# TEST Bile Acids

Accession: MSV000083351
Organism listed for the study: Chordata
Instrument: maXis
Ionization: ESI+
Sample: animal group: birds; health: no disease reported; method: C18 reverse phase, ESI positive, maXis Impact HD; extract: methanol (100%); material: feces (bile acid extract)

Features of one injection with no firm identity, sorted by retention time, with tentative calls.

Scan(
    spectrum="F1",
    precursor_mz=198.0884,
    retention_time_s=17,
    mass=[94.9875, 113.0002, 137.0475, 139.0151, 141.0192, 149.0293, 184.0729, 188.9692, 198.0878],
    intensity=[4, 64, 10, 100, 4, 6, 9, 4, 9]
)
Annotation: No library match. Ranked ion formulas (unconfirmed): C6H17NO4P+ (64% of fragment height). Losses from the precursor: C3H9N to 139.0151.

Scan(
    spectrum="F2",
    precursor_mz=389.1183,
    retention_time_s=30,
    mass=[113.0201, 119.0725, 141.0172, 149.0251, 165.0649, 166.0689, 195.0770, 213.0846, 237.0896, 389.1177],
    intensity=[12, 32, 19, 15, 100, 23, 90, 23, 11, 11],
    assignment=["", "C8H9N+•", "C6H5O4+", "", "C8H9N2O2+", "", "C9H11N2O3+", "", "", "C15H21N2O10+ (precursor)"]
)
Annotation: Likely formula C15H20N2O10 ([M+H]+, ion C15H21N2O10+).

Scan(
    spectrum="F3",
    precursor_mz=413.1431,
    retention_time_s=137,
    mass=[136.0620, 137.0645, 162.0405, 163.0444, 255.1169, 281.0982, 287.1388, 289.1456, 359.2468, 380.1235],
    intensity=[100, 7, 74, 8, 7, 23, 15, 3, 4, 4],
    assignment=["C5H6N5+ protonated adenine", "", "", "", "", "C10H13N6O4+", "", "", "", ""]
)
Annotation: [M+H]+ of C15H20N6O8, probably N6-Threonylcarbamoyladenosine, CC(O)C(NC(=O)Nc1ncnc2c1ncn2C1OC(CO)C(O)C1O)C(=O)O. Likely class: Purine nucleosides.
Possible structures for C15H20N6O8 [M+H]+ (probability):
  N6-Threonylcarbamoyladenosine, CC(O)C(NC(=O)Nc1ncnc2c1ncn2C1OC(CO)C(O)C1O)C(=O)O 0.73
  other 0.27

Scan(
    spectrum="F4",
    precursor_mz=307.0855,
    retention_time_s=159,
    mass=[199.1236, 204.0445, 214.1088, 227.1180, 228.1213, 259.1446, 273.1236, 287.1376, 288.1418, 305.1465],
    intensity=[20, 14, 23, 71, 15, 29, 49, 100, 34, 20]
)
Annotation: Best ion formula, uncertain: C13H15N4O3S+. Much of the strong signal is not assigned to this ion.

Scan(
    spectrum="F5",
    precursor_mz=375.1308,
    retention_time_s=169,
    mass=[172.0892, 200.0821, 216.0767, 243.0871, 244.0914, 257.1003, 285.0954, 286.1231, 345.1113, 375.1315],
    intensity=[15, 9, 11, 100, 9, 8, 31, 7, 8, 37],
    assignment=["", "C11H10N3O+", "C11H10N3O2+", "C12H11N4O2+", "", "", "C11H15N3O6+•", "", "", "C17H19N4O6+ (precursor)"]
)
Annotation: Likely formula C17H18N4O6 ([M+H]+, ion C17H19N4O6+). Likely class: Pteridines and derivatives. A better scan would help confirm this.
Possible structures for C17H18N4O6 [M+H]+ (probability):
  Cc1cc2nc3c(=O)[nH]c(=O)nc-3n(CC(O)C(O)C(=O)CO)c2cc1C 0.24
  Cc1cc2nc3c(=O)[nH]c(=O)nc-3n(CC3OC(O)C(O)C3O)c2cc1C 0.06
  other 0.70

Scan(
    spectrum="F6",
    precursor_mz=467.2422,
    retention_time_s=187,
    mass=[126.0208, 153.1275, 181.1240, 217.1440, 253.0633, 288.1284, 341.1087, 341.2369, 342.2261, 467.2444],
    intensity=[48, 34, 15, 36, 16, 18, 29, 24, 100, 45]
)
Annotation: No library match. No confident formula. Small ions: 153.1275 C10H17O+.

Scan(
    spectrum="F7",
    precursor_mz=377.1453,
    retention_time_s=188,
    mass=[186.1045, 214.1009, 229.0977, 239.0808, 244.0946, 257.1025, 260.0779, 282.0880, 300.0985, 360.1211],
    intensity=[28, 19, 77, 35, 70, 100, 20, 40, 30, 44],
    assignment=["C13H14O+•", "", "C13H13N2O2+", "C14H11N2O2+", "", "", "C13H12N2O4+•", "C15H12N3O3+ (C2H9NO3 lost)", "", ""]
)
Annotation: [M+H]+ of C17H20N4O6, probably Riboflavin, Cc1cc2nc3c(=O)[nH]c(=O)nc-3n(CC(O)C(O)C(O)CO)c2cc1C. Likely class: Pteridines and derivatives.
Possible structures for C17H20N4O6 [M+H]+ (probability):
  Riboflavin, Cc1cc2nc3c(=O)[nH]c(=O)nc-3n(CC(O)C(O)C(O)CO)c2cc1C 0.78
  other 0.22

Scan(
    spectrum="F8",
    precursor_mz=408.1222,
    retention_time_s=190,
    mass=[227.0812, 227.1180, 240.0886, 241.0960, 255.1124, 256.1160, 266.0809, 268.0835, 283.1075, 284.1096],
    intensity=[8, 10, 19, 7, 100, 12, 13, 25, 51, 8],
    assignment=["C13H11N2O2+", "C14H15N2O+", "C14H12N2O2+•", "C14H13N2O2+", "C15H15N2O2+", "", "", "", "C16H15N2O3+", ""]
)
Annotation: Likely formula C18H21N3O6S ([M+H]+, ion C18H22N3O6S+).

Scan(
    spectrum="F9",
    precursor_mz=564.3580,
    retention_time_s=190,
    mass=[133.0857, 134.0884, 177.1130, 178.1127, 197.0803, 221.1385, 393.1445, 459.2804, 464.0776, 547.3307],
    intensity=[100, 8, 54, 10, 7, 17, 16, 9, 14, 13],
    assignment=["C6H13O3+", "", "", "", "C10H13O4+", "C10H21O5+", "", "C20H43O11+", "", "C24H51O13+ (NH3 lost)"]
)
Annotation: [M+NH4]+ of C24H50O13, probably dodecaethylene glycol, OCCOCCOCCOCCOCCOCCOCCOCCOCCOCCOCCOCCO.
Possible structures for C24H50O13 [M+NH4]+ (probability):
  dodecaethylene glycol, OCCOCCOCCOCCOCCOCCOCCOCCOCCOCCOCCOCCO 0.79
  OCCOCCOCCOCCOCCOCCCCOCCOCCOCCOCCOCCOO 0.04
  other 0.17

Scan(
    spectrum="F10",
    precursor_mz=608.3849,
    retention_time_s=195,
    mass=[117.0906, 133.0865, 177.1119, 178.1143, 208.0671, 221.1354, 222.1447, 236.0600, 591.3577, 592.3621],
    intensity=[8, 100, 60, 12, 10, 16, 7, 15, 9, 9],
    assignment=["C6H13O2+", "C6H13O3+", "C8H17O4+", "", "", "", "", "", "C26H55O14+ (NH3 lost)", ""]
)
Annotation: Tentatively HO-PEG13-OH, OCCOCCOCCOCCOCCOCCOCCOCCOCCOCCOCCOCCOCCO (C26H54O14, [M+NH4]+).
Possible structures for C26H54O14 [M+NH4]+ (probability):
  HO-PEG13-OH, OCCOCCOCCOCCOCCOCCOCCOCCOCCOCCOCCOCCOCCO 0.70
  other 0.30

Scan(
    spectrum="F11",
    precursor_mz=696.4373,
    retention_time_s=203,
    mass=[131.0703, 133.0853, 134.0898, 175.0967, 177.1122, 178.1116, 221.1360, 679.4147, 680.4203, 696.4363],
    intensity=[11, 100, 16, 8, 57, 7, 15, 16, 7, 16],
    assignment=["C6H11O3+", "C6H13O3+", "", "C8H15O4+", "C8H17O4+", "", "", "", "", "C30H66NO16+ (precursor)"]
)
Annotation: Tentatively HO-PEG15-OH, OCCOCCOCCOCCOCCOCCOCCOCCOCCOCCOCCOCCOCCOCCOCCO (C30H62O16, [M+NH4]+). Likely class: Organooxygen compounds.
Possible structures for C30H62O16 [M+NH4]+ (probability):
  HO-PEG15-OH, OCCOCCOCCOCCOCCOCCOCCOCCOCCOCCOCCOCCOCCOCCOCCO 0.68
  other 0.32

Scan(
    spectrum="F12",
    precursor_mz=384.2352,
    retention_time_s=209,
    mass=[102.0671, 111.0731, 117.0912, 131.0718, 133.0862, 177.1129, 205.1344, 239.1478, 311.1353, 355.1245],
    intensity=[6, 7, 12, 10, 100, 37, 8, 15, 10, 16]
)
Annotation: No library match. No confident formula. Small ions: 133.0862 C6H13O3+, 117.0912 C6H13O2+.

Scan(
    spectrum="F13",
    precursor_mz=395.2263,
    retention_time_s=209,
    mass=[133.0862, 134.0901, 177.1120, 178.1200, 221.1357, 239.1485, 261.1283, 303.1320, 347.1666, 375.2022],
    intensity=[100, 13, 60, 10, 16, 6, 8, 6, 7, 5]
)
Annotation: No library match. Ranked ion formulas (unconfirmed): C18H35O9+ (41% of fragment height). Small ions: 133.0862 C6H13O3+.

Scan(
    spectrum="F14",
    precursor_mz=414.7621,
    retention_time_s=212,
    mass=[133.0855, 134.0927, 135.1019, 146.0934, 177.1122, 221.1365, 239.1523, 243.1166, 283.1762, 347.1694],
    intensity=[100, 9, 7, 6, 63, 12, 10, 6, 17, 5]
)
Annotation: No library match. No confident formula. Small ions: 135.1019 C6H15O3+, 133.0855 C6H13O3+.

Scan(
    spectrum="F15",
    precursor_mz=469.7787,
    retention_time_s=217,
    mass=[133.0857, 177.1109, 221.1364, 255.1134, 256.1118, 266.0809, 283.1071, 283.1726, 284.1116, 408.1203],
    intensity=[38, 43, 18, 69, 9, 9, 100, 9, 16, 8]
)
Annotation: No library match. No confident formula. Small ions: 133.0857 C6H13O3+.

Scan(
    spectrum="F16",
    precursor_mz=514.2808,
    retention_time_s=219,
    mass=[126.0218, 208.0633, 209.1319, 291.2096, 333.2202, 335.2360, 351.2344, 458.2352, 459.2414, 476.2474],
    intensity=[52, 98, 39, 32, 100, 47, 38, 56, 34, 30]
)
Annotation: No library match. No confident formula.

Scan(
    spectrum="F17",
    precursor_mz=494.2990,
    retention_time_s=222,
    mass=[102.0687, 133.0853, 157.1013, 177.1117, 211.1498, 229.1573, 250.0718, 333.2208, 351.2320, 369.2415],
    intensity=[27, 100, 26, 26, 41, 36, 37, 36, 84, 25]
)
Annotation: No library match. No confident formula. Small ions: 157.1013 C12H13+.

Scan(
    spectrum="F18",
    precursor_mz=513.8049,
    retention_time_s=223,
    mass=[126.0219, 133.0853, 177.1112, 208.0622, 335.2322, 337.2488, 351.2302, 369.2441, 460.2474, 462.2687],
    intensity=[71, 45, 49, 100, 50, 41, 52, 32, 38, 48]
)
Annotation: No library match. No confident formula.

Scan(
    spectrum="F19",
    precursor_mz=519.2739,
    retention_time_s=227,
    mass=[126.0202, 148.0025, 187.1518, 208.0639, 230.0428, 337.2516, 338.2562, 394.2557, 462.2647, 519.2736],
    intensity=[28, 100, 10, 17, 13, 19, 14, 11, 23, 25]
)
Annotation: Best ion formula, uncertain: C27H44NaO6S+. Another ion of the same compound would help confirm this.

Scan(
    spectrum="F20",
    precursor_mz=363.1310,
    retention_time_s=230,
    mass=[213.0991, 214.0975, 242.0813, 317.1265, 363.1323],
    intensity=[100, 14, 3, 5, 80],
    assignment=["C11H14N2NaO+", "", "", "C18H18N2NaO2+ (CH2O2 lost)", "C19H20N2NaO4+ (precursor)"]
)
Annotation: Best ion formula, uncertain: C19H20N2NaO4+.

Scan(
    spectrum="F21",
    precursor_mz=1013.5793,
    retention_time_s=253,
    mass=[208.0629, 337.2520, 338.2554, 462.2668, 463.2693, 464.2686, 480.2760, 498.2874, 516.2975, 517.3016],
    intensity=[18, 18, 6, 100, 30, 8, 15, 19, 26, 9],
    assignment=["C7H14NO4S+", "", "", "C26H40NO4S+", "", "", "", "C26H44NO6S+", "", ""]
)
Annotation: Best ion formula, uncertain: C52H89N2O13S2+. Another ion of the same compound would help confirm this.

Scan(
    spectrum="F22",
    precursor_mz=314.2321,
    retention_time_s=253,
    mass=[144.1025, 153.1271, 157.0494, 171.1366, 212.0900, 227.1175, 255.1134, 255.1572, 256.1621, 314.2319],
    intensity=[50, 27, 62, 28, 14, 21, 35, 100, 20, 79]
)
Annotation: Best ion formula, uncertain: C17H32NO4+.

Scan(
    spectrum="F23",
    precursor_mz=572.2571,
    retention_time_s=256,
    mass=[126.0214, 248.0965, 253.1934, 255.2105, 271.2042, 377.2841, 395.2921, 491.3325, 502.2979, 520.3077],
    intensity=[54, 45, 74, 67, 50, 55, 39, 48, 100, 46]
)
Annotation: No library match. No confident formula.

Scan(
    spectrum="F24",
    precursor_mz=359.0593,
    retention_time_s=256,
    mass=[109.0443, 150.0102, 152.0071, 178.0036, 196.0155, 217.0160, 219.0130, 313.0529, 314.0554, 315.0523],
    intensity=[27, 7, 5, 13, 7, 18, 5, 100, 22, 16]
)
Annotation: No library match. Ranked ion formulas (unconfirmed): C13H10F3N4O5+ (70% of fragment height). Losses from the precursor: CH2O2 to 313.0529.

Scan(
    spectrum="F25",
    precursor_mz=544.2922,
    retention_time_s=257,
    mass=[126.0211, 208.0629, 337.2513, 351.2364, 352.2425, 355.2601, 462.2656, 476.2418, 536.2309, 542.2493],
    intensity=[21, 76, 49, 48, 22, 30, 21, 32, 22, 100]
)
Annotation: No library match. No confident formula.

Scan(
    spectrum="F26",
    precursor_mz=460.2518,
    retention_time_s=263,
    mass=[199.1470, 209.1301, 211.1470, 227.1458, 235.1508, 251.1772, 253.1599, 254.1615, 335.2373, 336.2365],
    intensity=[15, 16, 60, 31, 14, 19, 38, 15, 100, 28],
    assignment=["C15H19+", "", "C16H19+", "C13H23OS+", "C15H23S+", "", "", "", "C24H31O+", ""]
)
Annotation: Best ion formula, uncertain: C26H38NO4S+.

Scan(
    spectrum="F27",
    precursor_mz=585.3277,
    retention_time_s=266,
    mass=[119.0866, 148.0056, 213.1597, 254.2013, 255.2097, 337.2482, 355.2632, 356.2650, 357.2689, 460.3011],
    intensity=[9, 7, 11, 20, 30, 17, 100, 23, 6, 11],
    assignment=["", "", "", "", "C19H27+", "", "C24H35O2+", "", "", ""]
)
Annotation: Likely Cholic acid glucuronide, CC(CCC(=O)O)C1CCC2C3C(O)CC4CC(OC5OC(C(=O)O)C(O)C(O)C5O)CCC4(C)C3CC(O)C12C or a close isomer (C30H48O11, [M+H]+). Likely class: Steroids and steroid derivatives.

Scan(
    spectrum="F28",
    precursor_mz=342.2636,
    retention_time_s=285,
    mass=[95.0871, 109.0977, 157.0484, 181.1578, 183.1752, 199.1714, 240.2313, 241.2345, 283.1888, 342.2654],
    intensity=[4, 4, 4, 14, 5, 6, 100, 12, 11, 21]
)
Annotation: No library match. Ranked ion formulas (unconfirmed): C19H36NO4+ (45% of fragment height). Assuming C19H36NO4+: fragment formulas: 283.1888 C16H27O4+, 240.2313 C15H30NO+, 181.1578 C12H21O+, 157.0484 C7H9O4+. Losses from the precursor: C3H9N to 283.1888.

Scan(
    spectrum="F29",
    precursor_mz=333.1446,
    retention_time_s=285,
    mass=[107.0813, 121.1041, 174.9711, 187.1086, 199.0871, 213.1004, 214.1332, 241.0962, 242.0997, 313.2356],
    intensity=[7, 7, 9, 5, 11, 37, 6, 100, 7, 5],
    assignment=["C3H11N2O2+", "", "", "", "C12H11N2O+", "", "", "C14H13N2O2+ (C3H8O3 lost)", "", ""]
)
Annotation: Best ion formula, uncertain: C17H21N2O5+.

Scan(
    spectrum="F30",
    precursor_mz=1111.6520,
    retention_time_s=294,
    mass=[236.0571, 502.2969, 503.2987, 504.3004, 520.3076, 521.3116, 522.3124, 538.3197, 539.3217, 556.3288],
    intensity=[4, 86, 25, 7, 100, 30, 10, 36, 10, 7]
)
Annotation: Best ion formula, uncertain: C58H99N2O14S2+. Much of the strong signal is not assigned to this ion.

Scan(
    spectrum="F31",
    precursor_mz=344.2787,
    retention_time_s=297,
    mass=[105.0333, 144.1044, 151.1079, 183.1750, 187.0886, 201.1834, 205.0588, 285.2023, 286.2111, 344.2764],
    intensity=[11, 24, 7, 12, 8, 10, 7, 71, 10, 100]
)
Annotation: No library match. No confident formula.

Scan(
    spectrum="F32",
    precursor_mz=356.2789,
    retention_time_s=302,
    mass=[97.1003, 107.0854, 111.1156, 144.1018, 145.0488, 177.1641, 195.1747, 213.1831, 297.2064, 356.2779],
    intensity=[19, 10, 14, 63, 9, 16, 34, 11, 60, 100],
    assignment=["C7H13+", "C8H11+", "", "C7H14NO2+", "C6H9O4+", "C13H21+", "C13H23O+", "", "C17H29O4+ (C3H9N lost)", "C20H38NO4+ (precursor)"]
)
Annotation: Likely formula C20H37NO4 ([M+H]+, ion C20H38NO4+). Likely class: Fatty Acyls.

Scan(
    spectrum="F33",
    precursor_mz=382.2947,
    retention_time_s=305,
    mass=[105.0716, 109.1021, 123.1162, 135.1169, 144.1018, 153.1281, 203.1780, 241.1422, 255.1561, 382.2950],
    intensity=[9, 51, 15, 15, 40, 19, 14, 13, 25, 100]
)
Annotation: Best ion formula, uncertain: C22H40NO4+. The call may need more than this one scan.

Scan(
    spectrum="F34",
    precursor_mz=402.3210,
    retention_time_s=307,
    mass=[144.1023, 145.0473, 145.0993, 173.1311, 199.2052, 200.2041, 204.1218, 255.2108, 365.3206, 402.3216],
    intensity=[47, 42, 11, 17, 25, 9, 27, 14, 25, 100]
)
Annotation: Best ion formula, uncertain: C22H44NO5+.
